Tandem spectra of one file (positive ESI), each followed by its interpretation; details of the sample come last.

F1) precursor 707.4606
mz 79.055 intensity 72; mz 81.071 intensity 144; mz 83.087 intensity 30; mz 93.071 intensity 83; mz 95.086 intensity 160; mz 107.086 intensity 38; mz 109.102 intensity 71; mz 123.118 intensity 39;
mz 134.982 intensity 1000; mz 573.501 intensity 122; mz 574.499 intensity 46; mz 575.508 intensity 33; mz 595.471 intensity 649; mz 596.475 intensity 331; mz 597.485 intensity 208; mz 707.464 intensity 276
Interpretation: Tentative composition C38H69NaO8P+. This scan alone may not settle the call. (p = 0.66). Retention 6.8 min.
Peaks: 79.055 C6H7+ | 93.071 C7H9+ | 95.086 C7H11+ | 109.102 C8H13+ | 134.982 CH5NaO4P+ | 597.485 C37H66NaO4+ (CH3O4P lost) | 707.464 C38H69NaO8P+ (precursor)
Candidates for C38H69O8P [M+Na]+, with the chance of each: 14% CCC=CCC=CCC=CCCCCCCCC(=O)OC(COC(=O)CCCCCCCCCCCCCCC)COP(=O)(O)OC | 8% CCC=CCC=CCC=CCCCCCCCCCC(=O)OC(COC(=O)CCCCCCCCCCCCC)COP(=O)(O)OC | 3% CCCCC=CCC=CCCCCCCCC(=O)OC(COC(=O)CCCCCCCC=CCCCCCCC)COP(=O)(O)OC | 75% something else

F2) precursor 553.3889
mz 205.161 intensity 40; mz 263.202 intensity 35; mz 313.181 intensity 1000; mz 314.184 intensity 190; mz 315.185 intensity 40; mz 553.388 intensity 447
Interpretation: C30H58NaO5S+; most likely C30H58O5S as [M+Na]+. No structure assigned. (p = 0.71). Retention 6.7 min.
Peaks: 313.181 C15H30NaO3S+ | 553.388 C30H58NaO5S+ (precursor)
Candidates for C30H58O5S [M+Na]+, with the chance of each: 37% Didodecyl 3,3'-sulphinylbispropionate, CCCCCCCCCCCCOC(=O)CC[S+]([O-])CCC(=O)OCCCCCCCCCCCC | 63% something else

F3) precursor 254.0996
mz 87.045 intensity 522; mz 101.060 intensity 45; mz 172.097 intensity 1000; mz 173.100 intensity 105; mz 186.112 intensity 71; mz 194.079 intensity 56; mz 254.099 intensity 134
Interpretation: [M+Na]+ of C10H17NO5; best candidate, uncertain: 2-[acetyl(2-acetyloxyethyl)amino]ethyl acetate, CC(=O)OCCN(CCOC(C)=O)C(C)=O. Class: Carboxylic acids and derivatives. (p = 0.65). Retention 6.9 min.
Peaks: 87.045 C4H7O2+ (C6H10NNaO3 lost) | 101.060 C5H9O2+ (C5H8NNaO3 lost) | 172.097 C8H14NO3+ (C2H3NaO2 lost) | 186.112 C9H16NO3+ (CHNaO2 lost) | 194.079 C8H13NNaO3+ (C2H4O2 lost) | 254.099 C10H17NNaO5+ (precursor)
Candidates for C10H17NO5 [M+Na]+, with the chance of each: 65% 2-[acetyl(2-acetyloxyethyl)amino]ethyl acetate, CC(=O)OCCN(CCOC(C)=O)C(C)=O | 35% something else

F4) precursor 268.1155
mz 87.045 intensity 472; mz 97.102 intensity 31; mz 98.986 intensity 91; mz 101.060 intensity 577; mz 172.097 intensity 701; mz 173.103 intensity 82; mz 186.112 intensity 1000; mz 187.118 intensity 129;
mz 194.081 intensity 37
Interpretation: C11H19NNaO5+; most likely C11H19NO5 as [M+Na]+. No structure assigned. Class: Carboxylic acids and derivatives. Another ion of the same compound would help confirm this. (p = 0.82). Retention 6.8 min.
Peaks: 87.045 C4H7O2+ (C7H12NNaO3 lost) | 101.060 C5H9O2+ (C6H10NNaO3 lost) | 172.097 C8H14NO3+ (C3H5NaO2 lost) | 186.112 C9H16NO3+ (C2H3NaO2 lost)

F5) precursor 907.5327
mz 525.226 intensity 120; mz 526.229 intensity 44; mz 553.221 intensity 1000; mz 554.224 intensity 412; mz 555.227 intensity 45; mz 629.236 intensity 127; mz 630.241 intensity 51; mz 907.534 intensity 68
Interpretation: Tentative composition C55H72N4NaO6+. (p = 0.51). Retention 6.8 min.
Candidates for C55H72N4O6 [M+Na]+, with the chance of each: 13% Pheophytin-b, C=Cc1c(C)c2cc3nc(c4c5[nH]c(cc6nc(cc1[nH]2)C(C=O)=C6CC)c(C)c5C(=O)C4C(=O)OC)C(CCC(=O)OCC=C(C)CCCC(C)CCCC(C)CCCC(C)C)C3C | 87% something else

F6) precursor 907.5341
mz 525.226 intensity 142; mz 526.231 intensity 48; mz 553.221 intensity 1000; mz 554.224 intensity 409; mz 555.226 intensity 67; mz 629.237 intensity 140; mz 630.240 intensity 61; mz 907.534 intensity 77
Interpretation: Tentative composition C55H72N4NaO6+. (p = 0.51). Retention 6.7 min.
Peaks: 629.237 C35H34N4NaO6+ | 907.534 C55H72N4NaO6+ (precursor)
Candidates for C55H72N4O6 [M+Na]+, with the chance of each: 13% Pheophytin-b, C=Cc1c(C)c2cc3nc(c4c5[nH]c(cc6nc(cc1[nH]2)C(C=O)=C6CC)c(C)c5C(=O)C4C(=O)OC)C(CCC(=O)OCC=C(C)CCCC(C)CCCC(C)CCCC(C)C)C3C | 87% something else

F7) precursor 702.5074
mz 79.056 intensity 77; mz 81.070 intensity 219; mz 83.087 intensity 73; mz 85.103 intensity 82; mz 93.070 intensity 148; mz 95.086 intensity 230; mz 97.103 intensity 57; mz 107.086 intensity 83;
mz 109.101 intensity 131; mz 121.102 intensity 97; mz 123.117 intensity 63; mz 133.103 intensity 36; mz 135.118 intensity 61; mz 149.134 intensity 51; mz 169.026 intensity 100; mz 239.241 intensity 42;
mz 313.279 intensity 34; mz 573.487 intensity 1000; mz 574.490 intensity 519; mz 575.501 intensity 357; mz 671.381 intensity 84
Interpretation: Tentative composition C38H73NO8P+. (p = 0.68). Retention 6.8 min.
Peaks: 81.070 C6H9+ | 93.070 C7H9+ | 95.086 C7H11+ | 107.086 C8H11+ | 109.101 C8H13+ | 121.102 C9H13+ | 123.117 C9H15+ | 169.026 C4H10O5P+ | 573.487 C37H65O4+ (CH8NO4P lost)
Candidates for C38H69O8P [M+NH4]+, with the chance of each: 13% CCC=CCC=CCC=CCCCCCCCC(=O)OC(COC(=O)CCCCCCCCCCCCCCC)COP(=O)(O)OC | 87% something else

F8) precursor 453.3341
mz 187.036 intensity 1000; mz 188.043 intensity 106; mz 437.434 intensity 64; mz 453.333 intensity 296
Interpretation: Tentative composition C28H46NaO3+. (p = 0.58). Retention 6.9 min.
Peaks: 187.036 C9H8NaO3+ | 453.333 C28H46NaO3+ (precursor)
Candidates for C28H46O3 [M+Na]+, with the chance of each: 11% Cc1c(O)cc2c(c1C=O)OC(C)(CCCC(C)CCCC(C)CCCC(C)C)CC2 | 10% Cc1cc(O)c(C=O)c2c1OC(C)(CCCC(C)CCCC(C)CCCC(C)C)CC2 | 6% CC(=O)c1c(O)ccc2c1OC(C)(CCCC(C)CCCC(C)CCCC(C)C)CC2 | 4% CC(=O)c1cc2c(cc1O)OC(C)(CCCC(C)CCCC(C)CCCC(C)C)CC2 | 69% something else

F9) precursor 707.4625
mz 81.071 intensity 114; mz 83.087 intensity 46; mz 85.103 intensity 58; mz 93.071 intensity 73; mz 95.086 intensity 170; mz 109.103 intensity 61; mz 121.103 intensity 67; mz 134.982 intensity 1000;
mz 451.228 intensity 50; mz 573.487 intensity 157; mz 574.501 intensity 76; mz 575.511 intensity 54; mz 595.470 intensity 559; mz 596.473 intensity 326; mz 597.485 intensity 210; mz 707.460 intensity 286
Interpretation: C38H69NaO8P+; most likely C38H69O8P as [M+Na]+. No structure assigned. Class: Glycerophospholipids. This scan alone may not settle the call. (p = 0.75). Retention 6.9 min.
Peaks: 95.086 C7H11+ | 134.982 CH5NaO4P+ | 597.485 C37H66NaO4+ (CH3O4P lost) | 707.460 C38H69NaO8P+ (precursor)
Candidates for C38H69O8P [M+Na]+, with the chance of each: 16% CCC=CCC=CCC=CCCCCCCCC(=O)OC(COC(=O)CCCCCCCCCCCCCCC)COP(=O)(O)OC | 9% CCC=CCC=CCC=CCCCCCCCCCC(=O)OC(COC(=O)CCCCCCCCCCCCC)COP(=O)(O)OC | 4% CCCCC=CCC=CCCCCCCCC(=O)OC(COC(=O)CCCCCCCC=CCCCCCCC)COP(=O)(O)OC | 71% something else

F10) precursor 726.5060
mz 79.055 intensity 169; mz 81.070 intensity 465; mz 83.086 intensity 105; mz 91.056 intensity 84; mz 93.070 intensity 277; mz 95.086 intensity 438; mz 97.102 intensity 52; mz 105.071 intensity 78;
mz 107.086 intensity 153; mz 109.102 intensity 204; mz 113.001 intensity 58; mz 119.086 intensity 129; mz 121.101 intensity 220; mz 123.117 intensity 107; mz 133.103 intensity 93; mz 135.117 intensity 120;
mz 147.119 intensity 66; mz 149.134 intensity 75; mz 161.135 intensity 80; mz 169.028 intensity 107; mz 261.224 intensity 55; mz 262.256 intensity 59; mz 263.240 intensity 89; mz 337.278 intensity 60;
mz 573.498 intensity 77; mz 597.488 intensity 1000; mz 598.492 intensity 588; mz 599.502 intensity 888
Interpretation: The ion is C40H73NO8P+. Class: Glycerophospholipids. (p = 0.98). Retention 6.8 min.
Peaks: 79.055 C6H7+ | 81.070 C6H9+ | 83.086 C6H11+ | 93.070 C7H9+ | 95.086 C7H11+ | 97.102 C7H13+ | 107.086 C8H11+ | 109.102 C8H13+ | 113.001 CH6O4P+ | 119.086 C9H11+ | 121.101 C9H13+ | 123.117 C9H15+ | 135.117 C10H15+

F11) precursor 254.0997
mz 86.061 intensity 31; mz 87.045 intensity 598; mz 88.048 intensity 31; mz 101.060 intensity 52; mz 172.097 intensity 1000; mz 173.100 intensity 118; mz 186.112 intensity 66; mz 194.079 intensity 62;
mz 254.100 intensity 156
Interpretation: [M+Na]+ of C10H17NO5; best candidate, uncertain: 2-[acetyl(2-acetyloxyethyl)amino]ethyl acetate, CC(=O)OCCN(CCOC(C)=O)C(C)=O. Class: Carboxylic acids and derivatives. (p = 0.65). Retention 6.7 min.
Peaks: 87.045 C4H7O2+ (C6H10NNaO3 lost) | 101.060 C5H9O2+ (C5H8NNaO3 lost) | 172.097 C8H14NO3+ (C2H3NaO2 lost) | 186.112 C9H16NO3+ (CHNaO2 lost) | 194.079 C8H13NNaO3+ (C2H4O2 lost) | 254.100 C10H17NNaO5+ (precursor)
Candidates for C10H17NO5 [M+Na]+, with the chance of each: 65% 2-[acetyl(2-acetyloxyethyl)amino]ethyl acetate, CC(=O)OCCN(CCOC(C)=O)C(C)=O | 35% something else

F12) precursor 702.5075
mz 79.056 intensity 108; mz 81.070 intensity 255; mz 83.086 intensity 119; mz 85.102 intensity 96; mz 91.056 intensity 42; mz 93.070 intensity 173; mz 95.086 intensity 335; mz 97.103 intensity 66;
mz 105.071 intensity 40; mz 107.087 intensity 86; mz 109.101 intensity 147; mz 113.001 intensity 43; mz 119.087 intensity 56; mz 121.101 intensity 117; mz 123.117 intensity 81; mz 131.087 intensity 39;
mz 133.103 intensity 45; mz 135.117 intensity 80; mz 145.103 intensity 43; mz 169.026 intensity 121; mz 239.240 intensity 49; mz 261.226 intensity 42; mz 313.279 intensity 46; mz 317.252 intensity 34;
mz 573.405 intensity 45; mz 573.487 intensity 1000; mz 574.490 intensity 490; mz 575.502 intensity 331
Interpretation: Tentative composition C38H73NO8P+. (p = 0.68). Retention 6.9 min.
Peaks: 81.070 C6H9+ | 83.086 C6H11+ | 85.102 C6H13+ | 93.070 C7H9+ | 95.086 C7H11+ | 109.101 C8H13+ | 113.001 CH6O4P+ | 121.101 C9H13+ | 123.117 C9H15+ | 133.103 C10H13+ | 135.117 C10H15+ | 169.026 C4H10O5P+ | 573.487 C37H65O4+ (CH8NO4P lost)
Candidates for C38H69O8P [M+NH4]+, with the chance of each: 13% CCC=CCC=CCC=CCCCCCCCC(=O)OC(COC(=O)CCCCCCCCCCCCCCC)COP(=O)(O)OC | 87% something else

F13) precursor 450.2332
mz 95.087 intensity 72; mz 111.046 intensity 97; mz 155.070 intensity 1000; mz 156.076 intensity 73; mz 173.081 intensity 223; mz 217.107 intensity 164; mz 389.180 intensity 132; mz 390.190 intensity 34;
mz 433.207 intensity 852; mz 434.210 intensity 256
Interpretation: [M+NH4]+ of C20H32O10, probably 1,4,7,14,17,20-hexaoxacyclohexacosane-8,13,21,26-tetrone, O=C1CCCCC(=O)OCCOCCOC(=O)CCCCC(=O)OCCOCCO1. Class: Carboxylic acids and derivatives. (p = 0.73). Retention 6.9 min.
Peaks: 155.070 C8H11O3+ | 173.081 C8H13O4+ | 217.107 C10H17O5+ | 389.180 C18H29O9+ (C2H7NO lost) | 433.207 C20H33O10+ (NH3 lost)
Candidates for C20H32O10 [M+NH4]+, with the chance of each: 73% 1,4,7,14,17,20-hexaoxacyclohexacosane-8,13,21,26-tetrone, O=C1CCCCC(=O)OCCOCCOC(=O)CCCCC(=O)OCCOCCO1 | 27% something else

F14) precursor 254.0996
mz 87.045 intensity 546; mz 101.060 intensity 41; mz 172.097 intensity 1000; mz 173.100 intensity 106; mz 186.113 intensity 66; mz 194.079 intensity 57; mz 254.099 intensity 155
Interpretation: [M+Na]+ of C10H17NO5; best candidate, uncertain: 2-[acetyl(2-acetyloxyethyl)amino]ethyl acetate, CC(=O)OCCN(CCOC(C)=O)C(C)=O. Class: Carboxylic acids and derivatives. (p = 0.65). Retention 6.8 min.
Peaks: 87.045 C4H7O2+ (C6H10NNaO3 lost) | 101.060 C5H9O2+ (C5H8NNaO3 lost) | 172.097 C8H14NO3+ (C2H3NaO2 lost) | 186.113 C9H16NO3+ (CHNaO2 lost) | 194.079 C8H13NNaO3+ (C2H4O2 lost) | 254.099 C10H17NNaO5+ (precursor)
Candidates for C10H17NO5 [M+Na]+, with the chance of each: 65% 2-[acetyl(2-acetyloxyethyl)amino]ethyl acetate, CC(=O)OCCN(CCOC(C)=O)C(C)=O | 35% something else

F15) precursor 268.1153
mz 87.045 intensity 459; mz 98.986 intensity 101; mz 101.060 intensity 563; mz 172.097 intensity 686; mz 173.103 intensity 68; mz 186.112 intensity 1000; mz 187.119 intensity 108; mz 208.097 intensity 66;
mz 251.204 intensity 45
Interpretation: C11H19NNaO5+; most likely C11H19NO5 as [M+Na]+. No structure assigned. Class: Carboxylic acids and derivatives. Another ion of the same compound would help confirm this. (p = 0.82). Retention 6.9 min.
Peaks: 87.045 C4H7O2+ (C7H12NNaO3 lost) | 101.060 C5H9O2+ (C6H10NNaO3 lost) | 172.097 C8H14NO3+ (C3H5NaO2 lost) | 186.112 C9H16NO3+ (C2H3NaO2 lost) | 208.097 C11H14NO3+ (H5NaO2 lost)

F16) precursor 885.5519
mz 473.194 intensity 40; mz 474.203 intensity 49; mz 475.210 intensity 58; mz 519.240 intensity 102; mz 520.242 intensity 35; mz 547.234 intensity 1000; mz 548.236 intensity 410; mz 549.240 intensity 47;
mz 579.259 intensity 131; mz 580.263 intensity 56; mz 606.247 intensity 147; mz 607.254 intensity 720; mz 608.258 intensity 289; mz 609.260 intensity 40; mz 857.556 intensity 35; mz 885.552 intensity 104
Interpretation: C55H73N4O6+; most likely C55H72N4O6 as [M+H]+. No structure assigned. Retention 6.9 min.

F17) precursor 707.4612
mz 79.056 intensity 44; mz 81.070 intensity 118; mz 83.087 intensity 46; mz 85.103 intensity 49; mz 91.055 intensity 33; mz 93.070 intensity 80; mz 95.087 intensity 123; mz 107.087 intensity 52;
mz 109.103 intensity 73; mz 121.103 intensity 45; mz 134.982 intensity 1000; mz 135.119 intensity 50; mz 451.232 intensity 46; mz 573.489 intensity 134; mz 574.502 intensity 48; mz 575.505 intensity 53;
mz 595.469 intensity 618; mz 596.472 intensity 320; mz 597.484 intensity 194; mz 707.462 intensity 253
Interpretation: [M+Na]+ of C38H69O8P; a weak lead is CCCCCC=CCC=CCCCCCCCC(=O)OC(COC(=O)CCCCCCCC=CCCCCCC)COP(=O)(O)OC or something close to it. Another ion of the same compound would help confirm this. (p = 0.50). Retention 6.7 min.
Peaks: 81.070 C6H9+ | 93.070 C7H9+ | 134.982 CH5NaO4P+ | 707.462 C38H69NaO8P+ (precursor)

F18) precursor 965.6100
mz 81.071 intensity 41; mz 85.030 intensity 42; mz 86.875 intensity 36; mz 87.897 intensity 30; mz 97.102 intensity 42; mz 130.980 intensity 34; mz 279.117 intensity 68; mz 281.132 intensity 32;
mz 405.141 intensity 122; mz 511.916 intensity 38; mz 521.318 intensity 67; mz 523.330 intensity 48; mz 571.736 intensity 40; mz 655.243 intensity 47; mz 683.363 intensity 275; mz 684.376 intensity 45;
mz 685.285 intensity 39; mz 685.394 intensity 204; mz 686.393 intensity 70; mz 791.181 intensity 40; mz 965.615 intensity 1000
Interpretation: Tentative composition C51H91NaO13P+. Retention 6.8 min.

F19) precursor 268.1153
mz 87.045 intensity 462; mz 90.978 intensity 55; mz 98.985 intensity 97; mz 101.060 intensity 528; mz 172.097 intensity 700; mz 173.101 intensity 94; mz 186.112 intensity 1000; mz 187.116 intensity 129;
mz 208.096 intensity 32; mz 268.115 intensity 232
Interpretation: C11H19NNaO5+; most likely C11H19NO5 as [M+Na]+. No structure assigned. Class: Carboxylic acids and derivatives. Another ion of the same compound would help confirm this. (p = 0.84). Retention 6.7 min.
Peaks: 87.045 C4H7O2+ (C7H12NNaO3 lost) | 101.060 C5H9O2+ (C6H10NNaO3 lost) | 172.097 C8H14NO3+ (C3H5NaO2 lost) | 186.112 C9H16NO3+ (C2H3NaO2 lost) | 268.115 C11H19NNaO5+ (precursor)

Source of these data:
Source: Zea mays
Instrument: Q-Exactive
This injection: method: Q-Exactive LC-MS/MS; health: healthy
Study: 3D-Maize I
Keywords: Maize, Metabolomics, LC-MS/MS
